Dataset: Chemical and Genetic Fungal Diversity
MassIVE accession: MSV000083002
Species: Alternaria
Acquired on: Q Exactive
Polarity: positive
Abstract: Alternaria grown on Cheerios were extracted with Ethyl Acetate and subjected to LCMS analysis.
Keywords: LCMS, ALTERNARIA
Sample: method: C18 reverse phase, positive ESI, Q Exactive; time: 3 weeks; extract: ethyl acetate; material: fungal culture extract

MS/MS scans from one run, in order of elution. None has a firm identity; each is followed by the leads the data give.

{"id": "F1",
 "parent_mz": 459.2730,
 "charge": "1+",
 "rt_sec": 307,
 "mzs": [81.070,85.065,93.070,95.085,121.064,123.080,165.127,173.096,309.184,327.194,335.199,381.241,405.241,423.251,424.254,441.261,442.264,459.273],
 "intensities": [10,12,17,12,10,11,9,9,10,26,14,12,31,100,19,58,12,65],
 "ann": ["C6H9+","C5H9O+","C7H9+","C7H11+","C8H9O+","C8H11O+","C11H17O+","C12H13O+","C21H25O2+","C21H27O3+","","C25H33O3+","C27H33O3+","C27H35O4+","","","","C27H39O6+ precursor"]}
Call: Ion C27H39O6+, likely [M+H]+ of C27H38O6; structure open.

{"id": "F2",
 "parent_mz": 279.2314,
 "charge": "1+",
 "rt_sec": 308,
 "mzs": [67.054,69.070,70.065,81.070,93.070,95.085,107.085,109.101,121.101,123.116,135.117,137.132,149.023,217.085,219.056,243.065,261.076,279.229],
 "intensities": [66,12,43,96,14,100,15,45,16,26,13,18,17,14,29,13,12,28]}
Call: Fragments with one fitting formula: 137.132 C10H17+, 135.117 C10H15+, 123.116 C9H15+, 121.101 C9H13+, 109.101 C8H13+, 107.085 C8H11+, 95.085 C7H11+, 93.070 C7H9+, 81.070 C6H9+, 70.065 C4H8N+, 69.070 C5H9+, 67.054 C5H7+. Commonly read as 70.065 (proline immonium), though other structures fit.

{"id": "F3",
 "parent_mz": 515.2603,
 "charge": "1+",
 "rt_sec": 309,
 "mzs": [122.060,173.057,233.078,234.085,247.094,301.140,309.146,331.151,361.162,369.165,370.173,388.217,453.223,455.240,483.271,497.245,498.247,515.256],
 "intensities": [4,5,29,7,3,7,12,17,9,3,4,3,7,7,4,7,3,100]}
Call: Mass differences fit C2H4O2 to 455.240. Fragments with one fitting formula: 122.060 C7H8NO+.

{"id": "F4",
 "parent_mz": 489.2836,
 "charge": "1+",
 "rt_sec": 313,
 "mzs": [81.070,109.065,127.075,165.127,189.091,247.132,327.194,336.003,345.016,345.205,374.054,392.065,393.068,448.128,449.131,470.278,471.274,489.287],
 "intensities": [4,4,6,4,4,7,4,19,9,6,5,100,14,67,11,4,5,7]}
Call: Composition C28H41O7+; not identified further. A better scan would help confirm this. Much of the strong signal is not assigned to this ion.

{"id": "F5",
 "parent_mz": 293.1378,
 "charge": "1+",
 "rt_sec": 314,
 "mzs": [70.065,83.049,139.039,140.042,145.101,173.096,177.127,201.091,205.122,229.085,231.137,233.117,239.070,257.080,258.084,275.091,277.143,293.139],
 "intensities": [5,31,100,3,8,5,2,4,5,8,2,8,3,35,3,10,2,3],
 "ann": ["","C5H7O+","C7H7O3+","","C11H13+","C12H13O+","","","C13H17O2+","C14H13O3+","","C14H17O3+","","","","","","C16H21O5+ precursor"]}
Call: Ion C16H21O5+, likely [M+H]+ of C16H20O5; structure open.

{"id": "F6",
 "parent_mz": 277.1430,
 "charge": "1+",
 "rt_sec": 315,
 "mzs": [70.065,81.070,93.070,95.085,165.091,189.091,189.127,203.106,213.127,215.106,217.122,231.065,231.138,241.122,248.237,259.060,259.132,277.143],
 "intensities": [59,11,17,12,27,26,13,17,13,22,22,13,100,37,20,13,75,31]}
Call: Mass differences fit H2O to 259.132, 2 H2O to 241.122, CH2O2 to 231.138, C2H4O2 to 217.122. Fragments with one fitting formula: 165.091 C10H13O2+, 95.085 C7H11+, 93.070 C7H9+, 81.070 C6H9+, 70.065 C4H8N+. Commonly read as 70.065 (proline immonium), though other structures fit.

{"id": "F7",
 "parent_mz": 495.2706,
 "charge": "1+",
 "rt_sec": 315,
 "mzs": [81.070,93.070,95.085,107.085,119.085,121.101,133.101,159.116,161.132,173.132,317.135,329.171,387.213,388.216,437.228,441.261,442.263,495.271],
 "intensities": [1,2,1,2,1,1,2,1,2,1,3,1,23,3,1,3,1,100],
 "ann": ["C6H9+","C7H9+","C7H11+","C8H11+","C9H11+","C9H13+","C10H13+","C12H15+","C12H17+","C13H17+","C16H22NaO5+","C18H26NaO4+","C21H32NaO5+","","C25H34NaO5+","","","C28H40NaO6+ precursor"]}
Call: Ion C28H40NaO6+, likely [M+Na]+ of C28H40O6; structure open.

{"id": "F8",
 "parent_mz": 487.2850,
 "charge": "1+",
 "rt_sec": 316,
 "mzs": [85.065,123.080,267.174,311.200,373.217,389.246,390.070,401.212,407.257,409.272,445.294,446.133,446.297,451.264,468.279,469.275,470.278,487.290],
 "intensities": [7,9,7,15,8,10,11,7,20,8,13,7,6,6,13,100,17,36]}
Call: Mass differences fit H2O to 469.275. Fragments with one fitting formula: 123.080 C8H11O+, 85.065 C5H9O+.

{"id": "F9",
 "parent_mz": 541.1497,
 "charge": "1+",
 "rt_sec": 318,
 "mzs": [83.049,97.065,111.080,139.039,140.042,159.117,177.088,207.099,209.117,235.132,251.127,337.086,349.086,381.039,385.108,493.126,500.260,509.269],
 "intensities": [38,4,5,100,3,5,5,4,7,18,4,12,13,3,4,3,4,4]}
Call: Fragments with one fitting formula: 159.117 C12H15+, 139.039 C7H7O3+, 111.080 C7H11O+, 83.049 C5H7O+.

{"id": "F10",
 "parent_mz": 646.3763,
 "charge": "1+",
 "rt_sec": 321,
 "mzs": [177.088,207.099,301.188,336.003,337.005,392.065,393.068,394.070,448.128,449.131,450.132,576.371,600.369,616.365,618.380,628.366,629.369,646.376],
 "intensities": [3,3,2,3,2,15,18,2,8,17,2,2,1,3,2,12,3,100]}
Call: Ion C31H53N5NaO8+, likely [M+Na]+ of C31H53N5O8; structure open.

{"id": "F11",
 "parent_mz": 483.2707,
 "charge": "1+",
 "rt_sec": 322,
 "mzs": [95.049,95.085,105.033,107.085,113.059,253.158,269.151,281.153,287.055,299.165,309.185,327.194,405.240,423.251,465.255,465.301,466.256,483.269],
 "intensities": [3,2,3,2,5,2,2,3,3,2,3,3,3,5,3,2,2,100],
 "ann": ["C6H7O+","C7H11+","C7H5O+","C8H11+","C6H9O2+","C18H21O+","C16H22NaO2+","C19H21O2+","","","C21H25O2+","C21H27O3+","","C27H35O4+","","","","C27H40NaO6+ precursor"]}
Call: Ion C27H40NaO6+, likely [M+Na]+ of C27H40O6; structure open.

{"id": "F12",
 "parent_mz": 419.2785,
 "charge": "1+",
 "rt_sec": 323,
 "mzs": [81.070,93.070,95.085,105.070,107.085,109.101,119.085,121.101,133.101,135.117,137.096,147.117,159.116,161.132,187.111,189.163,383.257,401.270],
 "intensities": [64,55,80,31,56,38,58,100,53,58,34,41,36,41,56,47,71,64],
 "ann": ["C6H9+","C7H9+","C7H11+","C8H9+","C8H11+","C8H13+","C9H11+","C9H13+","C10H13+","C10H15+","C9H13O+","C11H15+","C12H15+","C12H17+","C13H15O+","C14H21+","C25H35O3+",""]}
Call: Ion C25H39O5+, likely [M+H]+ of C25H38O5; structure open.

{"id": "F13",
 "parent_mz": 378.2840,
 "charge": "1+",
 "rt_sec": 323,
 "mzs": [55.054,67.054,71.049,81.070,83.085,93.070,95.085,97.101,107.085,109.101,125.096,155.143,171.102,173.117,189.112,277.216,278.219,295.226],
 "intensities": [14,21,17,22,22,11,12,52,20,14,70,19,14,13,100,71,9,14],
 "ann": ["C4H7+","C5H7+","C4H7O+","C6H9+","C6H11+","C7H9+","C7H11+","C7H13+","C8H11+","C8H13+","C8H13O+","C10H19O+","C9H15O3+","C9H17O3+","C9H17O4+","C18H29O2+","","C18H31O3+"]}
Call: Ion C19H40NO6+, likely [M+NH4]+ of C19H36O6; structure open.

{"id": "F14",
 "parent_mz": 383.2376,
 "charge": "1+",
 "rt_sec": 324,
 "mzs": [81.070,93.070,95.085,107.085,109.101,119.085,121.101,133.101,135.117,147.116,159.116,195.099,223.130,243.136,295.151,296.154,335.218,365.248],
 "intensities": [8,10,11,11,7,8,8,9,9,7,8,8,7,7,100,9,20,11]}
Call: Fragments with one fitting formula: 159.116 C12H15+, 147.116 C11H15+, 135.117 C10H15+, 133.101 C10H13+, 121.101 C9H13+, 119.085 C9H11+, 109.101 C8H13+, 107.085 C8H11+, 95.085 C7H11+, 93.070 C7H9+, 81.070 C6H9+.

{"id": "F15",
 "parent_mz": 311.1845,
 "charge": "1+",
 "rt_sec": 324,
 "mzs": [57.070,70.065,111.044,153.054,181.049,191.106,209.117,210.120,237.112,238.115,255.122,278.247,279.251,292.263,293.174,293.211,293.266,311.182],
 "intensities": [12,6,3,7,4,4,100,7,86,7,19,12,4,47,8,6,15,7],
 "ann": ["C4H9+","","","C8H9O3+","C9H9O4+","","C12H17O3+","","C13H17O4+","","C13H19O5+","","","","C17H25O4+","","","C17H27O5+ precursor"]}
Call: Ion C17H27O5+, likely [M+H]+ of C17H26O5; structure open.

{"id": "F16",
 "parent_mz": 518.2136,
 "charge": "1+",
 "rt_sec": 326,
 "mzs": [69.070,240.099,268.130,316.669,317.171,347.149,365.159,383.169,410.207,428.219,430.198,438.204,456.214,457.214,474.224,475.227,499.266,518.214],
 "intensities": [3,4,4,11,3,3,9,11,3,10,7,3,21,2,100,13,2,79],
 "ann": ["","","","","","","C19H25O7+","C20H26NNaO5+•","","C26H31NNaO3+","C25H29NNaO4+","","C27H31NNaO4+","","C27H33NNaO5+","","","C28H33NNaO7+ precursor"]}
Call: Ion C28H33NNaO7+, likely [M+Na]+ of C28H33NO7; structure open.
Structure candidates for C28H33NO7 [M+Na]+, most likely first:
Cytochalasine, CC1CC=CC2C3OC3(C)C(C)C3C(Cc4ccccc4)NC(=O)C23OC(=O)OC=CC(C)(O)C1=O: 30%
CC1=C2C(Cc3ccccc3)NC(=O)C23OC(=O)OC=CC(C)(O)C(=O)C(C)CC=CC3C(O)C1C: 24%
none of these: 46%

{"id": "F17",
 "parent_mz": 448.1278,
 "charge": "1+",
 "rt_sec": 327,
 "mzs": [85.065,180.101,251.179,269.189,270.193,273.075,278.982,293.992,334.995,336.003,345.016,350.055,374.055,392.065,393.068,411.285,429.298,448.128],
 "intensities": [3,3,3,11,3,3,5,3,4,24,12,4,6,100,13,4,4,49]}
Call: Reads as metal adduct ion.

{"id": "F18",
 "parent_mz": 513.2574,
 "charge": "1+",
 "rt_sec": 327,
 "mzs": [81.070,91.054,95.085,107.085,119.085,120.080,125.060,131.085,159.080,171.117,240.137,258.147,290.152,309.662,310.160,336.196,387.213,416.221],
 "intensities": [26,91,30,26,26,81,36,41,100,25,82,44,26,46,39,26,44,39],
 "ann": ["C6H9+","C7H7+","C7H11+","C8H11+","C9H11+","C8H10N+","C7H9O2+","C10H11+","C11H11O+","C13H15+","C16H18NO+","","","","","C22H26NO2+","C18H31N2O7+","C27H30NO3+"]}
Call: Likely Cytochalasine, CC1CC=CC2C3OC3(C)C(C)C3C(Cc4ccccc4)NC(=O)C23OC(=O)OC=CC(C)(O)C1=O or a close isomer (C28H33NO7, [M+NH4]+).
Structure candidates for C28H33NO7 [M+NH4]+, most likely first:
CC1=C(C)C2C(Cc3ccccc3)NC(=O)C23OC(=O)OC=CC(C)(O)C(=O)C(C)CC=CC3C1O: 20%
Cytochalasine, CC1CC=CC2C3OC3(C)C(C)C3C(Cc4ccccc4)NC(=O)C23OC(=O)OC=CC(C)(O)C1=O: 17%
none of these: 63%

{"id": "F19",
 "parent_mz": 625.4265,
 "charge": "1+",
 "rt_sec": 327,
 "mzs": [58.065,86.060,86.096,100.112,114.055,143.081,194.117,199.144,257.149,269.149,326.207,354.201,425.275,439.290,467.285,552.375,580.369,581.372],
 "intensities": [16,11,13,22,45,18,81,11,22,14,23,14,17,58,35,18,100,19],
 "ann": ["C3H8N+","C4H8NO+","C5H12N+","C6H14N+","C5H8NO2+","C6H11N2O2+","C11H16NO2+","C10H19N2O2+","C12H21N2O4+","C13H21N2O4+","C16H28N3O4+","C17H28N3O5+","C21H37N4O5+","C22H39N4O5+","C23H39N4O6+","C28H50N5O6+","C29H50N5O7+",""]}
Call: Tentative composition C31H57N6O7+. Another ion of the same compound would help confirm this.

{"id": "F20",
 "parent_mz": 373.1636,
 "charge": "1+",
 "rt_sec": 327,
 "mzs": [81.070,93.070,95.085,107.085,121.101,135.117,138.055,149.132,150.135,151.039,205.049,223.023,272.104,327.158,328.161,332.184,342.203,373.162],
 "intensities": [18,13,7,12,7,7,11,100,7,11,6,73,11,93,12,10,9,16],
 "ann": ["C6H9+","C7H9+","C7H11+","C8H11+","C9H13+","C10H15+","","C11H17+","","C8H7O3+","C11H9O4+","C10H7O6+","C16H16O4+•","C20H23O4+","","","","C21H25O6+ precursor"]}
Call: Tentative composition C21H25O6+. A better scan would help confirm this.

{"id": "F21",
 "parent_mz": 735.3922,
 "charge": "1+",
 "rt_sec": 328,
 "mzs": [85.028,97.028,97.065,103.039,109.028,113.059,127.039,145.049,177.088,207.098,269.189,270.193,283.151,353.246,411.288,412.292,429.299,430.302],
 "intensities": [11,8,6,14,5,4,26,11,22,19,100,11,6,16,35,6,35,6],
 "ann": ["C4H5O2+","C5H5O2+","C6H9O+","C4H7O3+","C6H5O2+","C6H9O2+","C6H7O3+","C6H9O4+","","","C19H25O+","","","C24H33O2+","C27H39O3+","","C27H41O4+",""]}
Call: Ion C39H59O13+, likely [M+H]+ of C39H58O13; structure open.

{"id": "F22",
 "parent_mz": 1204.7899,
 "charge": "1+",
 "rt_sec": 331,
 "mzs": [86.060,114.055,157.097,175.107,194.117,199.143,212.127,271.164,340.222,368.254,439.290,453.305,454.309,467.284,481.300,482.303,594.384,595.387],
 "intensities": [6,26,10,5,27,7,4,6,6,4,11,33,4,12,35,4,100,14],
 "ann": ["C4H8NO+","C5H8NO2+","C7H13N2O2+","C7H15N2O3+","C11H16NO2+","C10H19N2O2+","","C13H23N2O4+","C17H30N3O4+","C19H34N3O4+","","","","","","","",""]}
Call: Ion C60H106N11O14+, likely [2M+NH4]+ of C30H51N5O7; structure open. Another ion of the same compound would help confirm this.

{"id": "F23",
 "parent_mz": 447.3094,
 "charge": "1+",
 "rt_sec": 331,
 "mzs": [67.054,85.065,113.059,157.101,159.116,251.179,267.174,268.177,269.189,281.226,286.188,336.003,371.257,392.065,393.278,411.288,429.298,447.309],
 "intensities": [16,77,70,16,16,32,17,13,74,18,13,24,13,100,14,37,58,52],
 "ann": ["C5H7+","C5H9O+","C6H9O2+","C12H13+","C12H15+","","","","C19H25O+","C21H29+","","","C24H35O3+","","C27H37O2+","C27H39O3+","C27H41O4+","C27H43O5+ precursor"]}
Call: Composition C27H43O5+; not identified further. Likely class: Steroids and steroid derivatives.

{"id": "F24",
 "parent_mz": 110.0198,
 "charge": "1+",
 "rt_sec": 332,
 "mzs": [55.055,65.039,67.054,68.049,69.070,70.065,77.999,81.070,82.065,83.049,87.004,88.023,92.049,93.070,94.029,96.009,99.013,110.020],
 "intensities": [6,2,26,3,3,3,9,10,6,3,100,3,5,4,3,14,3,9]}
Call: No annotation.

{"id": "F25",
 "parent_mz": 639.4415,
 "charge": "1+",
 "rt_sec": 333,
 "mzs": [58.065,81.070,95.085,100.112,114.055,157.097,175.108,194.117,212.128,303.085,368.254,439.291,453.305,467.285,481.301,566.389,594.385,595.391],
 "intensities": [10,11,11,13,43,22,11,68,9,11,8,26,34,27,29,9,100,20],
 "ann": ["C3H8N+","C6H9+","C7H11+","C6H14N+","C5H8NO2+","C7H13N2O2+","C7H15N2O3+","C11H16NO2+","C11H18NO3+","C16H15O6+","C19H34N3O4+","C22H39N4O5+","C23H41N4O5+","C23H39N4O6+","C24H41N4O6+","C29H52N5O6+","C30H52N5O7+",""]}
Call: Tentative composition C32H59N6O7+.
